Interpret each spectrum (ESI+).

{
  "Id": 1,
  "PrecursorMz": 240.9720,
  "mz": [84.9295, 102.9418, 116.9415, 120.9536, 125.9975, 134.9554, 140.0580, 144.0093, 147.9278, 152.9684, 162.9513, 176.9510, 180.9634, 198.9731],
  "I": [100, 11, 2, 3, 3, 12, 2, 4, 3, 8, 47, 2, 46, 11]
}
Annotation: Likely inorganic or metal-containing ion. (p = 0.80). It comes off at 18 s.

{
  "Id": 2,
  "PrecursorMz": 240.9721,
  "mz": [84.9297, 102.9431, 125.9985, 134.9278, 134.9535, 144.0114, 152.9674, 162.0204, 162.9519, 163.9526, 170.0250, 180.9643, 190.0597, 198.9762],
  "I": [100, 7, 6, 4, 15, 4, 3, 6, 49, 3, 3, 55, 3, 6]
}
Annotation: Likely inorganic or metal-containing ion. (p = 0.80). It comes off at 19 s.

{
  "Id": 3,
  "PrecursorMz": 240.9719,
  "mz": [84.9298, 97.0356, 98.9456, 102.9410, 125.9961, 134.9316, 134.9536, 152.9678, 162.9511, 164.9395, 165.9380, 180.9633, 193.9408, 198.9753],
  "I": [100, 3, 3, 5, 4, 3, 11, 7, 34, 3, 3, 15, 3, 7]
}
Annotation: Likely inorganic or metal-containing ion. (p = 0.80). It comes off at 21 s.

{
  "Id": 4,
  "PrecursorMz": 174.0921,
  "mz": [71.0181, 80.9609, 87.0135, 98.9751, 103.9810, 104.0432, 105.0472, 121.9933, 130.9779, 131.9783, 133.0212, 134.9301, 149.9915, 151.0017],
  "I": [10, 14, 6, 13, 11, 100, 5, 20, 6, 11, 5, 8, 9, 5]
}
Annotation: Ion formula probably C11H12NO+. Much of the strong signal is not assigned to this ion. It comes off at 27 s.

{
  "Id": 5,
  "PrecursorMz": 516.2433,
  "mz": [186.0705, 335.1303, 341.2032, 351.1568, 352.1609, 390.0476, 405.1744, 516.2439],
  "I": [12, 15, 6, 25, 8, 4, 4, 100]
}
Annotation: Ranked ion formulas (unconfirmed): C28H38NO6S+ (score 0.13, explains 91%). It comes off at 37 s.

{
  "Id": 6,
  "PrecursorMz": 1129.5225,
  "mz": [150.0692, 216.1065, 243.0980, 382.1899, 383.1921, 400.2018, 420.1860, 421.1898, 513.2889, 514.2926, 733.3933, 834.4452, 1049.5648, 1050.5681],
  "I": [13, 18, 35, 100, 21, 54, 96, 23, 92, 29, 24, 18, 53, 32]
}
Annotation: Ion formula probably C53H77N8O17S+. (p = 0.51). It comes off at 183 s.
Peak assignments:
- 1049.5648 = C53H77N8O14+ loss of SO3
- 150.0692 = C4H12N3OS+

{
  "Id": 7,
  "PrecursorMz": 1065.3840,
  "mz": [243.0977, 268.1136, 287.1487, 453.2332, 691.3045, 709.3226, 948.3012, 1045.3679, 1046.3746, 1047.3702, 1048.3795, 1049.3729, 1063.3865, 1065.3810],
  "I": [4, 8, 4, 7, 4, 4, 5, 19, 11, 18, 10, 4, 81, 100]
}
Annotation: Neutral losses: H2O to 1047.3702, HF to 1045.3679. It comes off at 187 s.

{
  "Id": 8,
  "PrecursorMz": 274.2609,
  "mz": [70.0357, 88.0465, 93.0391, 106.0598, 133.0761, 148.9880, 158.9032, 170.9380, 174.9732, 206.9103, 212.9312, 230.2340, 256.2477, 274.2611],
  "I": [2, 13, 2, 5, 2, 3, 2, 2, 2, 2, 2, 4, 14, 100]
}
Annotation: Neutral losses: H2O to 256.2477. It comes off at 213 s.

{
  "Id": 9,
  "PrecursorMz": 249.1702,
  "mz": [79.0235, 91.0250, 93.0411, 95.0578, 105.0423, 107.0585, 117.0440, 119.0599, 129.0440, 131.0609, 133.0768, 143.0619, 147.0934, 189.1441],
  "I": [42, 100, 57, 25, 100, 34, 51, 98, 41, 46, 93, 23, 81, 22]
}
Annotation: Unassigned. It comes off at 247 s.

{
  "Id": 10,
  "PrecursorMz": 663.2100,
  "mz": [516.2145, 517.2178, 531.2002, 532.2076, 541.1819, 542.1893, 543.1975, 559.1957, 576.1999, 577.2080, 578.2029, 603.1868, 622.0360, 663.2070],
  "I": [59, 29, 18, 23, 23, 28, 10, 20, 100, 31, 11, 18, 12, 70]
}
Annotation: Neutral losses: C2H4O2 to 603.1868, C3H2O3 to 577.2080. It comes off at 385 s.

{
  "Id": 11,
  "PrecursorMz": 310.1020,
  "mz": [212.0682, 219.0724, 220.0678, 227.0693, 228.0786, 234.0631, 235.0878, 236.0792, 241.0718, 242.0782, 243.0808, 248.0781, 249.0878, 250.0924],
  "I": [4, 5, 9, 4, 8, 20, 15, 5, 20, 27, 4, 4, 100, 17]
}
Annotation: Likely metal adduct ion. (p = 0.64). It comes off at 399 s.

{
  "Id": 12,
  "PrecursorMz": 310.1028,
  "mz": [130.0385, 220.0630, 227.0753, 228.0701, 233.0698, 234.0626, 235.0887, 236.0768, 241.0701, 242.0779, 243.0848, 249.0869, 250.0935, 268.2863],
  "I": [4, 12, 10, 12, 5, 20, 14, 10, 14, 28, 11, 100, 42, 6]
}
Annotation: Likely metal adduct ion. (p = 0.64). It comes off at 403 s.

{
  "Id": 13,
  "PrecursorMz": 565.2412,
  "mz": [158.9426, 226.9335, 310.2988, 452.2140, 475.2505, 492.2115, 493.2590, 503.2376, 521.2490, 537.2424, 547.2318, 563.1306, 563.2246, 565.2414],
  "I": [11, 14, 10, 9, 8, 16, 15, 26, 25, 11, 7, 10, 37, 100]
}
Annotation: Neutral losses: H2O to 547.2318, CO to 537.2424, CO2 to 521.2490. It comes off at 439 s.

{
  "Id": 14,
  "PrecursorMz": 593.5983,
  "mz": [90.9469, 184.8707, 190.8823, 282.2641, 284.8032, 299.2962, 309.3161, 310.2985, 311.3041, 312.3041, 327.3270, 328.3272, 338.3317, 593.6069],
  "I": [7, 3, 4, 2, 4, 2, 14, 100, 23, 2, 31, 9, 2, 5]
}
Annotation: Ranked ion formulas (unconfirmed): C38H77N2O2+ (score 0.54, explains 60%). If right, neutral C38H76N2O2, [M+H]+. If C38H77N2O2+: assigned ions: 327.3270 C21H43O2+, 309.3161 C21H41O+. It comes off at 553 s.

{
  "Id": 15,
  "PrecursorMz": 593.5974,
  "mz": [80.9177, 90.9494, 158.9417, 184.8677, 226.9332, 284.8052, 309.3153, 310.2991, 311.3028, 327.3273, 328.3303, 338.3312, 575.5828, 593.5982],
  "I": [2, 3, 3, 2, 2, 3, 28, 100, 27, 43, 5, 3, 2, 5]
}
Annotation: Ranked ion formulas (unconfirmed): C38H77N2O2+ (score 0.39, explains 71%). It comes off at 554 s.

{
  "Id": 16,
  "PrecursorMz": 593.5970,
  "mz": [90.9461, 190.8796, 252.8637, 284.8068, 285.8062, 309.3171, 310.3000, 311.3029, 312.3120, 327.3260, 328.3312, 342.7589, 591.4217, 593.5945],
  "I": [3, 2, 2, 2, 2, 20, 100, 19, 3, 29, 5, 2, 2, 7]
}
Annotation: Ranked ion formulas (unconfirmed): C38H77N2O2+ (score 0.42, explains 63%). It comes off at 556 s.

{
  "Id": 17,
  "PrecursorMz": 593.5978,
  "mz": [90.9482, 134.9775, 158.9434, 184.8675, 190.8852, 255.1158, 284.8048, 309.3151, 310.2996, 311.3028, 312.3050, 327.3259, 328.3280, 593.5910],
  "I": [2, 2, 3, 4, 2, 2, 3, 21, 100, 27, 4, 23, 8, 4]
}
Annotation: Ranked ion formulas (unconfirmed): C38H77N2O2+ (score 0.72, explains 70%). If right, neutral C38H76N2O2, [M+H]+. If C38H77N2O2+: fragment formulas: 327.3259 C21H43O2+, 309.3151 C21H41O+. It comes off at 558 s.

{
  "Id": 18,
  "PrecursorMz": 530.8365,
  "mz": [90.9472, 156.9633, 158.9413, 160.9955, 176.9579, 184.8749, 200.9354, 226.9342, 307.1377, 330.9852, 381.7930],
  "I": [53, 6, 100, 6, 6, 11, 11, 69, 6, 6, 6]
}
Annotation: Likely inorganic or metal-containing ion. (p = 0.80). It comes off at 578 s.

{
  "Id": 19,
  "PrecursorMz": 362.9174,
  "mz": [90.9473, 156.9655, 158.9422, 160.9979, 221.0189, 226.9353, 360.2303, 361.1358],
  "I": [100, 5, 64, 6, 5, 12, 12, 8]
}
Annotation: Likely inorganic or metal-containing ion. (p = 0.80). It comes off at 580 s.

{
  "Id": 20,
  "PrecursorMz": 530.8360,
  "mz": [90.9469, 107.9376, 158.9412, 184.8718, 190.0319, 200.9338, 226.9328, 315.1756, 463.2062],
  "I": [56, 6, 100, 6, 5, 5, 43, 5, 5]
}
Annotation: Likely inorganic or metal-containing ion. (p = 0.80). It comes off at 581 s.

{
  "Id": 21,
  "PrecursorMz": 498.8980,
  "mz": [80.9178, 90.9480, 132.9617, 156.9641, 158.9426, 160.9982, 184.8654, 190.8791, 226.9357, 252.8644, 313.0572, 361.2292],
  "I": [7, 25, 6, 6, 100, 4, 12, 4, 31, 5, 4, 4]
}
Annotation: Likely inorganic or metal-containing ion. (p = 0.80). It comes off at 587 s.

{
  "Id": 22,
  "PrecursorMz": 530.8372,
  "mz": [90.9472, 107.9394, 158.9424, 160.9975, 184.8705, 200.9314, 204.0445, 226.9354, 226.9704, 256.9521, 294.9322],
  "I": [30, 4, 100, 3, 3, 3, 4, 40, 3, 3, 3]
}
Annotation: Likely inorganic or metal-containing ion. (p = 0.80). It comes off at 587 s.

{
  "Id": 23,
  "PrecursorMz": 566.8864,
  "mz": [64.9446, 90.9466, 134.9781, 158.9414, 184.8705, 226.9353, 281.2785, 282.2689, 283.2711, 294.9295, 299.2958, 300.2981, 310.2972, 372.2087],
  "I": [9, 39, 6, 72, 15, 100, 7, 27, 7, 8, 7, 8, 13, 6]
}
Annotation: Likely inorganic or metal-containing ion. (p = 0.80). It comes off at 589 s.

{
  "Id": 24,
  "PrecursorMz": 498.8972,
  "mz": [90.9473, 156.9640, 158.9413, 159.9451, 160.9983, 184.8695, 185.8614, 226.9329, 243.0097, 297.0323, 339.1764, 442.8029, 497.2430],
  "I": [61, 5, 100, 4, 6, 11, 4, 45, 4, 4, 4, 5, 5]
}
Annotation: Likely inorganic or metal-containing ion. (p = 0.80). It comes off at 590 s.

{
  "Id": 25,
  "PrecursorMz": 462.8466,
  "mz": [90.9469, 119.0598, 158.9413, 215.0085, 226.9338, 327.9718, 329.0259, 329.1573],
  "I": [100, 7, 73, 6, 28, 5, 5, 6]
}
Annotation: Likely inorganic or metal-containing ion. (p = 0.80). It comes off at 591 s.

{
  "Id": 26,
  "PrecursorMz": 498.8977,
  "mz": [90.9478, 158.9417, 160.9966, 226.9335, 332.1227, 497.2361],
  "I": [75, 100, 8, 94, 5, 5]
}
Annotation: Likely inorganic or metal-containing ion. (p = 0.80). It comes off at 591 s.

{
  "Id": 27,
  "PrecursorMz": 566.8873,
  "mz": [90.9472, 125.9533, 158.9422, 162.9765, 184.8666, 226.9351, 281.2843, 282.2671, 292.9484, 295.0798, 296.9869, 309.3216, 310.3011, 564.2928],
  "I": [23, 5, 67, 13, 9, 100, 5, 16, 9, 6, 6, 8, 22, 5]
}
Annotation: Likely inorganic or metal-containing ion. (p = 0.80). It comes off at 592 s.

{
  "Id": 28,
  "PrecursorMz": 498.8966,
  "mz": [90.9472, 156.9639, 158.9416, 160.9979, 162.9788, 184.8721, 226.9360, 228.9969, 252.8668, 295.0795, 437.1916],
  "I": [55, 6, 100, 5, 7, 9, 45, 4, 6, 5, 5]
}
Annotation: Likely inorganic or metal-containing ion. (p = 0.80). It comes off at 593 s.

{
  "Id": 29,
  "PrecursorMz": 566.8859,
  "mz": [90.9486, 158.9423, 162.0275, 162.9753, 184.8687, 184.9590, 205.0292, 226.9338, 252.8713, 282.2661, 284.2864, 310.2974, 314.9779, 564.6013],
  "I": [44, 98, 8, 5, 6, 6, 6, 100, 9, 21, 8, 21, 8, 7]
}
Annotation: Likely inorganic or metal-containing ion. (p = 0.80). It comes off at 594 s.

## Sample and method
Sample origin: Cyanobacteria
Instrument: maXis
Study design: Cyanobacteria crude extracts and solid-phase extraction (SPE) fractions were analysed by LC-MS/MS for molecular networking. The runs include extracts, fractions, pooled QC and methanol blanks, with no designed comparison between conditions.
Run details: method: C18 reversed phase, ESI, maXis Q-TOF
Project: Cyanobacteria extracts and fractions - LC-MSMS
Tags: Cyanobacteria
Accession: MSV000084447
